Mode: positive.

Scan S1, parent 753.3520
big peaks at m/z 281.128 [C17H17N2O2+].
mid-size peaks at m/z 282.133 527.267 572.286.
small peaks at m/z 428.198 489.220 573.291.
What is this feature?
Best ion formula, uncertain: C41H49N6O8+. Retention 442 s.

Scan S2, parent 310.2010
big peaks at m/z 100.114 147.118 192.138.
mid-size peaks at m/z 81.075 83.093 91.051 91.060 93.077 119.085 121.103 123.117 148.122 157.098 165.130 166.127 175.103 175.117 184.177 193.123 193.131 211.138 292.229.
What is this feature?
Best ion formula, uncertain: C17H28NO4+. Retention 440 s.

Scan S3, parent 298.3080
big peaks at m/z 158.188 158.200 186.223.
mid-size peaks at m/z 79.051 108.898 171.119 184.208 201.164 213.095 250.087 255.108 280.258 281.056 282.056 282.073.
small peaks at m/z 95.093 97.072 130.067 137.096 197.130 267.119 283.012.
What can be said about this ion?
Best ion formula, uncertain: C19H40NO+. This scan alone may not settle the call. Retention 524 s.

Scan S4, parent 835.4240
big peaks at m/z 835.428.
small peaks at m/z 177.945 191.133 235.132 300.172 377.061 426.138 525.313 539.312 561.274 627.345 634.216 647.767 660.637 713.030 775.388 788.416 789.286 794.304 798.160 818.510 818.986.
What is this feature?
Best ion formula, uncertain: C42H68KO14+. Another ion of the same compound would help confirm this. Retention 446 s.

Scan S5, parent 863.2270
big peaks at m/z 287.054 [C15H11O6+].
mid-size peaks at m/z 127.047 271.079 [C12H15O7+].
small peaks at m/z 127.035 145.048 [C6H9O4+] 145.057 271.096 [C16H15O4+] 272.090 288.059 289.091 [C12H17O8+] 352.727 397.121 415.136.
Annotation?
Best ion formula, uncertain: C39H43O22+. Retention 230 s.

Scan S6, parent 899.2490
big peaks at m/z 287.054 [C15H11O6+] 287.065.
mid-size peaks at m/z 145.049 [C6H9O4+] 271.084 [C12H15O7+] 288.064.
small peaks at m/z 127.040 [C6H7O3+] 289.090 [C12H17O8+] 289.103 [C23H13+] 329.066 [C17H13O7+] 397.117 415.121 575.142 [C27H27O14+] 593.142 [C16H33O23+] 704.001.
What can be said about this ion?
Best ion formula, uncertain: C39H47O24+. Retention 230 s.

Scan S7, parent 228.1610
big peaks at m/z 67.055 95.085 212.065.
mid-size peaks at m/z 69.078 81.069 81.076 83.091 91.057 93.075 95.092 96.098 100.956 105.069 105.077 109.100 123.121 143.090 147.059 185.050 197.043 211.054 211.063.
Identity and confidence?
Best ion formula, uncertain: C12H22NO3+. This scan alone may not settle the call. Much of the strong signal is not assigned to this ion. Retention 404 s.

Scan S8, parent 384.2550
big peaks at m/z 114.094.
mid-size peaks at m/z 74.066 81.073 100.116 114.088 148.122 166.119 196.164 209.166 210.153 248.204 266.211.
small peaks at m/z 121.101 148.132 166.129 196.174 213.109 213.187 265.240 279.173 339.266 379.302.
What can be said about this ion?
Best ion formula, uncertain: C24H34NO3+. Much of the strong signal is not assigned to this ion. Retention 328 s.

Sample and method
Source given for the study: cover crops
Preparation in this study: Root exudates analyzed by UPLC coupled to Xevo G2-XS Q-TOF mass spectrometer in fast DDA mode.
Material: root exudate
Study: CoverCrop RootExudates LCMS/MS DDA
